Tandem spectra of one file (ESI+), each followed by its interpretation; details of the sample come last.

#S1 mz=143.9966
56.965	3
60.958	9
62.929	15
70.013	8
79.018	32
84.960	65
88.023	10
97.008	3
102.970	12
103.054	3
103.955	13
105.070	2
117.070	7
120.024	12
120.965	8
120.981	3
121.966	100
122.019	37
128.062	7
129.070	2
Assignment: Small ions: 79.018 C5H3O+. No confident formula. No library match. RT = 318 s

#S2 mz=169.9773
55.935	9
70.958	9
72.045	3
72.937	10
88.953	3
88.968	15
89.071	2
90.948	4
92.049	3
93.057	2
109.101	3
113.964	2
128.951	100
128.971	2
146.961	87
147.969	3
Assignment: Reads as inorganic or metal-containing ion. RT = 320 s

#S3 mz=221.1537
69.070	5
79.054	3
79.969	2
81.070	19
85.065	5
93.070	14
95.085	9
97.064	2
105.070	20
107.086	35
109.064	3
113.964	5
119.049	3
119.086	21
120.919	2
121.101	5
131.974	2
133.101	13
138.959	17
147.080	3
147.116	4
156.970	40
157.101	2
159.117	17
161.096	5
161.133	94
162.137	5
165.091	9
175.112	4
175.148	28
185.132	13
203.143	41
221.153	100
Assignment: C14H21O2+; most likely C14H20O2 as [M+H]+. No structure assigned. RT = 321 s.
Ranked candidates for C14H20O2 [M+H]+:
- C=C1CCCC2(C)CC3OC(=O)CC3CC12 (10%)
- not listed (90%)
Peak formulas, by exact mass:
- m/z 69.070 C5H9+
- m/z 81.070 C6H9+
- m/z 85.065 C5H9O+
- m/z 93.070 C7H9+
- m/z 95.085 C7H11+
- m/z 105.070 C8H9+
- m/z 107.086 C8H11+
- m/z 119.086 C9H11+
- m/z 121.101 C9H13+
- m/z 133.101 C10H13+ (loss of C4H8O2)
- m/z 159.117 C12H15+ (loss of C2H6O2)
- m/z 161.096 C11H13O+ (loss of C3H8O)
- m/z 161.133 C12H17+ (loss of C2H4O2)
- m/z 165.091 C10H13O2+ (loss of C4H8)
- m/z 175.148 C13H19+ (loss of CH2O2)
- m/z 185.132 C14H17+ (loss of 2 H2O)
- m/z 203.143 C14H19O+ (loss of H2O)
- m/z 221.153 precursor

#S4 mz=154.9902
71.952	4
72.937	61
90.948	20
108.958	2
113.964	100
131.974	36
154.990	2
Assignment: Reads as inorganic or metal-containing ion. RT = 324 s

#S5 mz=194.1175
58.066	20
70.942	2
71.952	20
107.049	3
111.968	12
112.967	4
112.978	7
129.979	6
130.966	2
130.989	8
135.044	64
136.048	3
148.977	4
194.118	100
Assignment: C11H16NO2+; most likely C11H16NO2 as [M]+. No structure assigned. RT = 327 s.
Ranked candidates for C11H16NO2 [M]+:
- (4-carboxyphenyl)methyl-trimethylazanium, C[N+](C)(C)Cc1ccc(C(=O)O)cc1 (48%)
- (3-carboxyphenyl)methyl-trimethylazanium, C[N+](C)(C)Cc1cccc(C(=O)O)c1 (3%)
- not listed (49%)
Peak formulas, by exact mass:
- m/z 58.066 C3H8N+
- m/z 107.049 C7H7O+ (loss of C4H9NO)
- m/z 135.044 C8H7O2+ (loss of C3H9N)
- m/z 194.118 precursor

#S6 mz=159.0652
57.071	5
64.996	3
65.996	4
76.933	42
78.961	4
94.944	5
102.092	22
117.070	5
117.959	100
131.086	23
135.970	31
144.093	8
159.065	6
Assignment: Reads as inorganic or metal-containing ion. A better scan would help confirm this. RT = 330 s

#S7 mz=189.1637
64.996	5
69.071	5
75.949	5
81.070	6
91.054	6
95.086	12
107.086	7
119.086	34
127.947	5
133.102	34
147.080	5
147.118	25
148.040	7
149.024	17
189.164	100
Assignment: The ion is C14H21+. A better scan would help confirm this. RT = 330 s.
Ranked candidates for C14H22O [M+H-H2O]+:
- C=C(C)C1CCC2(C)CCC(O)C=C2C1 (8%)
- CC1=CC2(C=CC(C)O2)C(C(C)C)CC1 (3%)
- 7,7-dimethyl-6-methylidenetricyclo[6.2.1.01,5]undecan-3-ol, C=C1C2CC(O)CC23CCC(C3)C1(C)C (3%)
- not listed (86%)
Peak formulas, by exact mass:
- m/z 69.071 C5H9+
- m/z 81.070 C6H9+
- m/z 91.054 C7H7+ (loss of C7H14)
- m/z 95.086 C7H11+ (loss of C7H10)
- m/z 107.086 C8H11+ (loss of C6H10)
- m/z 119.086 C9H11+ (loss of C5H10)
- m/z 133.102 C10H13+ (loss of C4H8)
- m/z 147.118 C11H15+ (loss of C3H6)
- m/z 189.164 precursor

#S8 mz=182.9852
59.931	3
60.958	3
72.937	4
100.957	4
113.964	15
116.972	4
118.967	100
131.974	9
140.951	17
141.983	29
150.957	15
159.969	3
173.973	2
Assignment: Reads as inorganic or metal-containing ion. RT = 331 s

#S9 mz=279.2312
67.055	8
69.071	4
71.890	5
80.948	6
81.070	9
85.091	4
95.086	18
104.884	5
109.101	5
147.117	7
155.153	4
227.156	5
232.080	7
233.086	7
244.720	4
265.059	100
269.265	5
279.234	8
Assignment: The ion is C18H31O2+. A better scan would help confirm this. Much of the strong signal is not assigned to this ion. RT = 335 s

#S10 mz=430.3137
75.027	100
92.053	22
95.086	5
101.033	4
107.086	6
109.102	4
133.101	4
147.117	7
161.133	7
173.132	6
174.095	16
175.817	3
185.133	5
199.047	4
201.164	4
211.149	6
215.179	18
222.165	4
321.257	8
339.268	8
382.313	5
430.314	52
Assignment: C27H44NOS+; most likely C27H47NO3S as [M+H-2H2O]+. No structure assigned. RT = 336 s.
Ranked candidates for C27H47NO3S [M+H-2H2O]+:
- CSCCNC(=O)CCC(C)C1CCC2C3C(O)CC4CC(O)CCC4(C)C3CCC12C (24%)
- CSCCNC(=O)CCC(C)C1CCC2C3CC(O)C4CC(O)CCC4(C)C3CCC12C (in silico) (11%)
- CSCCNC(=O)CCC(C)C1CCC2C3CCC4CC(O)CCC4(C)C3CC(O)C12C (4%)
- not listed (61%)
Peak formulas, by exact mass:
- m/z 75.027 C3H7S+
- m/z 92.053 C3H10NS+
- m/z 95.086 C7H11+
- m/z 107.086 C8H11+
- m/z 147.117 C11H15+
- m/z 161.133 C12H17+
- m/z 173.132 C13H17+
- m/z 174.095 C8H16NOS+
- m/z 185.133 C14H17+
- m/z 201.164 C15H21+
- m/z 211.149 C16H19+
- m/z 215.179 C16H23+
- m/z 321.257 C24H33+
- m/z 339.268 C24H35O+ (loss of C3H9NS)
- m/z 430.314 precursor

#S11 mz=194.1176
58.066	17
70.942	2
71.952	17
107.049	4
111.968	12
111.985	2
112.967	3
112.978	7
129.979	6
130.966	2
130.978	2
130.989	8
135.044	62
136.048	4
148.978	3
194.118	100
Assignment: C11H16NO2+; most likely C11H16NO2 as [M]+. No structure assigned. RT = 338 s.
Ranked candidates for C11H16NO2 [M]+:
- (4-carboxyphenyl)methyl-trimethylazanium, C[N+](C)(C)Cc1ccc(C(=O)O)cc1 (48%)
- (3-carboxyphenyl)methyl-trimethylazanium, C[N+](C)(C)Cc1cccc(C(=O)O)c1 (3%)
- not listed (49%)
Peak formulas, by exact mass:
- m/z 58.066 C3H8N+
- m/z 107.049 C7H7O+ (loss of C4H9NO)
- m/z 135.044 C8H7O2+ (loss of C3H9N)
- m/z 194.118 precursor

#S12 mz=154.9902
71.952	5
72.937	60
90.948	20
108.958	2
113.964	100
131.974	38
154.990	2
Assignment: Reads as inorganic or metal-containing ion. RT = 339 s

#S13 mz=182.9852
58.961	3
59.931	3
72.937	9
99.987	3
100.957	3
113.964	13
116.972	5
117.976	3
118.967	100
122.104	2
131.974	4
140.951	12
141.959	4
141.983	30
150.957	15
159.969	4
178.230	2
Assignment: Reads as inorganic or metal-containing ion. RT = 342 s

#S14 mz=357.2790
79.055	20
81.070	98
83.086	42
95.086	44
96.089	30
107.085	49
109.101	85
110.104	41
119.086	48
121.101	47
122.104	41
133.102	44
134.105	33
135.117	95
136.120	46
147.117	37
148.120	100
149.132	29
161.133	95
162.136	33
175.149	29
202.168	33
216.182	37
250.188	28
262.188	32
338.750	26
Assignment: The ion is C24H37O2+. RT = 352 s.
Peak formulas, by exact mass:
- m/z 79.055 C6H7+
- m/z 81.070 C6H9+
- m/z 83.086 C6H11+
- m/z 95.086 C7H11+
- m/z 107.085 C8H11+
- m/z 109.101 C8H13+
- m/z 119.086 C9H11+
- m/z 121.101 C9H13+
- m/z 133.102 C10H13+
- m/z 135.117 C10H15+
- m/z 147.117 C11H15+
- m/z 149.132 C11H17+
- m/z 161.133 C12H17+
- m/z 175.149 C13H19+

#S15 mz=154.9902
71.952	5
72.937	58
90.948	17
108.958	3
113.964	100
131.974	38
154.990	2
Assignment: Reads as inorganic or metal-containing ion. RT = 353 s

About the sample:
Source: Rattus norvegicus
Acquired on: Q Exactive
This injection: setting: site MI; method: C18 reverse phase, positive mode, Q Exactive; material: cecum; extract: 50% MeOH
Dataset: CMI - SEED - Cecum Metabolomics
